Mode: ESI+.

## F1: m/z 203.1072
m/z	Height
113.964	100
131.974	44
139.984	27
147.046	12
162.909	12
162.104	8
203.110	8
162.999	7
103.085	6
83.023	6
Composition C13H15O2+; not identified further. Another ion of the same compound would help confirm this. Some main peaks are unassigned, so the spectrum may be mixed. Retention time: 5.1 min.

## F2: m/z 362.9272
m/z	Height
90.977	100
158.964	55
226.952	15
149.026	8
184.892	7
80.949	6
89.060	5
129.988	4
Likely salt cluster ion: C5H5O10Na6+. Retention time: 5.4 min.

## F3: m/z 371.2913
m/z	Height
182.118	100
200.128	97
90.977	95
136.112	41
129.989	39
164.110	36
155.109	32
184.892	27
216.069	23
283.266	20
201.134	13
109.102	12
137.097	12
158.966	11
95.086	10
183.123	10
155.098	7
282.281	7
Composition C20H39N2O4+; not identified further. Some main peaks are unassigned, so the spectrum may be mixed. Retention time: 5.5 min.

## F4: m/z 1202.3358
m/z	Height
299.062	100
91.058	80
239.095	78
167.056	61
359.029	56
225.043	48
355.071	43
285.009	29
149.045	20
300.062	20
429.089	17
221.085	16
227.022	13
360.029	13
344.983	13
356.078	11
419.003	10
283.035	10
Likely siloxane background ion. Retention time: 6.4 min.

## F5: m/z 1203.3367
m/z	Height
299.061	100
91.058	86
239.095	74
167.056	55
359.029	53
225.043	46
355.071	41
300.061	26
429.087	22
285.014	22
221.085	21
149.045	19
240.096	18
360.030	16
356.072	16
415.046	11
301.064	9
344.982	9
Likely siloxane background ion. Retention time: 6.5 min.

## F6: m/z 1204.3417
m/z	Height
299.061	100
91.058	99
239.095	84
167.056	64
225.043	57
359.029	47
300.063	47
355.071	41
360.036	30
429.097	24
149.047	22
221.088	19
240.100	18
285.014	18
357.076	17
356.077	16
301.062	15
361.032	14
Likely siloxane background ion. Retention time: 6.6 min.

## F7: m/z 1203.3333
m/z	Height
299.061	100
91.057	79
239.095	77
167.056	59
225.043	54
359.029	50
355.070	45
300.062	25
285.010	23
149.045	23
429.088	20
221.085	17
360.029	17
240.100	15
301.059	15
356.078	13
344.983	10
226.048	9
Likely siloxane background ion. Retention time: 7.0 min.

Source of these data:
Organism or sample type: Zea mays
Mass spectrometer: Q-Exactive
Preparation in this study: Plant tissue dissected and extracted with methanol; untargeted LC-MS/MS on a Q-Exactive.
Material: corn plant tissue
Treatment: untreated control
Extract: methanol
Project: Corn-Bacillus Interaction V
MassIVE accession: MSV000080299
